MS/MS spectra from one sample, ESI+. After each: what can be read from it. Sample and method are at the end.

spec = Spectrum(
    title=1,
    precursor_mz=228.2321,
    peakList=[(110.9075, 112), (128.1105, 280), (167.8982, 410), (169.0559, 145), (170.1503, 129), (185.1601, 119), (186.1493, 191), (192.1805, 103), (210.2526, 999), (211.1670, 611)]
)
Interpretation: Best ion formula, uncertain: C14H30NO+. A better scan would help confirm this. Some main peaks are unassigned, so the spectrum may be mixed. Eluted at 89.6 min.

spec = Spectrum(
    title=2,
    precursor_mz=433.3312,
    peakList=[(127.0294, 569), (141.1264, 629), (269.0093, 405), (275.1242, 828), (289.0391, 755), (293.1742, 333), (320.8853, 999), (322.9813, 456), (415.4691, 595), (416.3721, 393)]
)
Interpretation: Best ion formula, uncertain: C27H45O4+. A better scan would help confirm this. Some main peaks are unassigned, so the spectrum may be mixed. Eluted at 89.3 min.

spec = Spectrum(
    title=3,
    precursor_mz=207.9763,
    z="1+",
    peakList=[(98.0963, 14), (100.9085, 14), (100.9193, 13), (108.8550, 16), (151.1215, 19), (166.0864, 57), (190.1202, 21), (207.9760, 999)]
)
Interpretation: Unassigned. Eluted at 89.1 min.

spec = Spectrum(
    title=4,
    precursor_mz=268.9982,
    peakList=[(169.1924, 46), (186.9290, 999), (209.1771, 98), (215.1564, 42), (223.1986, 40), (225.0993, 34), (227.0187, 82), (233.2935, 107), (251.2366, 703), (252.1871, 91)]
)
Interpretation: Probably not a sample metabolite as such: salt cluster ion, C6H9O6Na4+. A better scan would help confirm this. Eluted at 89.1 min.

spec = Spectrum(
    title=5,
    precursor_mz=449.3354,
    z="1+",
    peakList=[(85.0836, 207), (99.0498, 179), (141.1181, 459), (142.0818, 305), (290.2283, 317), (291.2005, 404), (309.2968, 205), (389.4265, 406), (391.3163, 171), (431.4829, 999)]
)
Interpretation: Best ion formula, uncertain: C26H45N2O4+. A better scan would help confirm this. Some main peaks are unassigned, so the spectrum may be mixed. Eluted at 89.2 min.

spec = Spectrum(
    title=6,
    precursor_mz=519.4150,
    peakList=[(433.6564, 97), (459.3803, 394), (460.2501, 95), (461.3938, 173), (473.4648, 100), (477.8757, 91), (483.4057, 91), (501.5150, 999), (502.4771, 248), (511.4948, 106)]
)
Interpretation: Best ion formula, uncertain: C31H55N2O4+. A better scan would help confirm this. Some main peaks are unassigned, so the spectrum may be mixed. Eluted at 89.7 min.

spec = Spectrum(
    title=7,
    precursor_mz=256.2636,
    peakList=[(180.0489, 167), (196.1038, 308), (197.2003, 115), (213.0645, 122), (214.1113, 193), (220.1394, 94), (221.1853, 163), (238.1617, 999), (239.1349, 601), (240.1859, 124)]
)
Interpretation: Best ion formula, uncertain: C16H34NO+. A better scan would help confirm this. Some main peaks are unassigned, so the spectrum may be mixed. Eluted at 89.0 min.

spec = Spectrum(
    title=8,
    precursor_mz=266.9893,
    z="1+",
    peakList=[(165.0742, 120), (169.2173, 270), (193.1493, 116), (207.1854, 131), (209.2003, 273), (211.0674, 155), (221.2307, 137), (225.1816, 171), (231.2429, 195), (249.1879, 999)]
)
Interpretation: Reads as inorganic or metal-containing ion. A better scan would help confirm this. Eluted at 89.1 min.

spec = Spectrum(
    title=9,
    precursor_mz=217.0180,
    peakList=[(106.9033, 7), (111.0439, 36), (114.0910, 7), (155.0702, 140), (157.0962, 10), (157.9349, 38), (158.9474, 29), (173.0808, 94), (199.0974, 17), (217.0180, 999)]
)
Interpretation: Fragments with one fitting formula: 111.0439 C6H7O2+. Eluted at 90.0 min.

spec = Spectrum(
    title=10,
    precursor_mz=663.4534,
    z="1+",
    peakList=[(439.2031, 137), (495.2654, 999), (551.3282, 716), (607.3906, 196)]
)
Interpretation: Tentatively Tris(2,4-di-tert-butylphenyl)phosphate, CC(C)(C)c1ccc(OP(=O)(Oc2ccc(C(C)(C)C)cc2C(C)(C)C)Oc2ccc(C(C)(C)C)cc2C(C)(C)C)c(C(C)(C)C)c1 (C42H63O4P, [M+H]+). Likely class: Organic phosphoric acids and derivatives. Eluted at 89.7 min.
Structure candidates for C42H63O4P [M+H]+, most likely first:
Tris(2,4-di-tert-butylphenyl)phosphate, CC(C)(C)c1ccc(OP(=O)(Oc2ccc(C(C)(C)C)cc2C(C)(C)C)Oc2ccc(C(C)(C)C)cc2C(C)(C)C)c(C(C)(C)C)c1 54%
tris(3,5-ditert-butylphenyl) phosphate, CC(C)(C)c1cc(OP(=O)(Oc2cc(C(C)(C)C)cc(C(C)(C)C)c2)Oc2cc(C(C)(C)C)cc(C(C)(C)C)c2)cc(C(C)(C)C)c1 4%
not listed 42%
Assigned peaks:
439.2031 C26H32O4P+
495.2654 C30H40O4P+
551.3282 C34H48O4P+
607.3906 C38H56O4P+ loss of C4H8

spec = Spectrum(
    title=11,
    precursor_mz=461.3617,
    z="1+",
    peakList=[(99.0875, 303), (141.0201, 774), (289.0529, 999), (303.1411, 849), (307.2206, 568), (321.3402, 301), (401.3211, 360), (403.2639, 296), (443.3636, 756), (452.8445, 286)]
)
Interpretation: Best ion formula, uncertain: C29H49O4+. A better scan would help confirm this. Some main peaks are unassigned, so the spectrum may be mixed. Eluted at 89.3 min.

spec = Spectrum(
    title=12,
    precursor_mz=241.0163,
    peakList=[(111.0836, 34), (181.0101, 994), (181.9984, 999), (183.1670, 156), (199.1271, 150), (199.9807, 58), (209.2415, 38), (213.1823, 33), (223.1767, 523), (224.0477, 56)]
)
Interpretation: Reads as inorganic or metal-containing ion. A better scan would help confirm this. Eluted at 88.9 min.

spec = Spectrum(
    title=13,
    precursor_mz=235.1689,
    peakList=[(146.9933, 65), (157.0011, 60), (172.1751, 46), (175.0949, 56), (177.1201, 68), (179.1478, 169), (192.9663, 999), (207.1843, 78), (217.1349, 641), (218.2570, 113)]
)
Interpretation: Best ion formula, uncertain: C15H23O2+. A better scan would help confirm this. Some main peaks are unassigned, so the spectrum may be mixed. Eluted at 89.8 min.

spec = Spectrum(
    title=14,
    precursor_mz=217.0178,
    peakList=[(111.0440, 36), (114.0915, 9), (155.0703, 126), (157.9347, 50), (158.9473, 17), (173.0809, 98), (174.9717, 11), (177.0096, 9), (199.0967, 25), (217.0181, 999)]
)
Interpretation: Fragments with one fitting formula: 111.0440 C6H7O2+. Eluted at 89.0 min.

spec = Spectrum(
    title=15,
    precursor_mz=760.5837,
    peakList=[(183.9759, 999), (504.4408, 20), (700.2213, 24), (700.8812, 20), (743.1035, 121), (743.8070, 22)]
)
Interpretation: Best ion formula, uncertain: C42H83NO8P+. Eluted at 89.7 min.

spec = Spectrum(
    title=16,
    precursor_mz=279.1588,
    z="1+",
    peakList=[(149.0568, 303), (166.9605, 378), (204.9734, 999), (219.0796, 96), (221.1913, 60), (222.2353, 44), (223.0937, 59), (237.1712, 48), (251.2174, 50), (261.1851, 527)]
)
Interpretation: Ion formula C16H23O4+; adduct and structure open. A better scan would help confirm this. Some main peaks are unassigned, so the spectrum may be mixed. Eluted at 89.4 min.

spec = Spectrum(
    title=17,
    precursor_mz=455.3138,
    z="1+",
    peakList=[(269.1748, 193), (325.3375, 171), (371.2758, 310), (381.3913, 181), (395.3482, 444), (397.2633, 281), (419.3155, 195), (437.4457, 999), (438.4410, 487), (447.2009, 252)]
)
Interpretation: Best ion formula, uncertain: C27H44NaO4+. A better scan would help confirm this. Eluted at 89.9 min.

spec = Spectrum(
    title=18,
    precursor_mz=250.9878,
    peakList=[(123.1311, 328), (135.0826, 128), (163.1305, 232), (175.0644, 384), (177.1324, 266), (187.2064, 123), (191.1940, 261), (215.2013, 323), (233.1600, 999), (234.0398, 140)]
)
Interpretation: Reads as inorganic or metal-containing ion. A better scan would help confirm this. Eluted at 89.5 min.

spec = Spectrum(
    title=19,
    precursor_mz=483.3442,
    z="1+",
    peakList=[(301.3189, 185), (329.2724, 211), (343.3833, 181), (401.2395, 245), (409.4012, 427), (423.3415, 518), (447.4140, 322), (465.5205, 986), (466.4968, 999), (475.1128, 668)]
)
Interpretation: Best ion formula, uncertain: C29H48NaO4+. A better scan would help confirm this. Eluted at 89.5 min.

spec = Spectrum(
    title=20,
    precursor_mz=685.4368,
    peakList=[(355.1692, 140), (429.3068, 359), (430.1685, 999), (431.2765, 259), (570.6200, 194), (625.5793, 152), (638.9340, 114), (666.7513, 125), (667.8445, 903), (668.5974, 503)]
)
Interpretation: Best ion formula, uncertain: C42H63NaO4P+. This ion alone may not settle the call. Eluted at 89.5 min.

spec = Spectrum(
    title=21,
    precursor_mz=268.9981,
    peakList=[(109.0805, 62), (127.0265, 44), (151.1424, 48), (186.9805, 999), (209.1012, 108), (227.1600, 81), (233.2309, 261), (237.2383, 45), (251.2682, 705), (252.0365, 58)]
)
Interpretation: Probably not a sample metabolite as such: salt cluster ion, C6H9O6Na4+. A better scan would help confirm this. Eluted at 90.1 min.

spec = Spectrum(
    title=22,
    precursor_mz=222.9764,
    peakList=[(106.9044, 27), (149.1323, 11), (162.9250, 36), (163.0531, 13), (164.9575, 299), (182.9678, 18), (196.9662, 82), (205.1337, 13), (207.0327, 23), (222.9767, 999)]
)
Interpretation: Reads as inorganic or metal-containing ion. Eluted at 89.3 min.

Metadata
Sample origin: Homo sapiens
Instrument: LTQ Orbitrap Velos
Time: 0 hours
Treatment: mock infection
Material: Calu-3 2B4 cells
Method: lipidomics, positive mode
Data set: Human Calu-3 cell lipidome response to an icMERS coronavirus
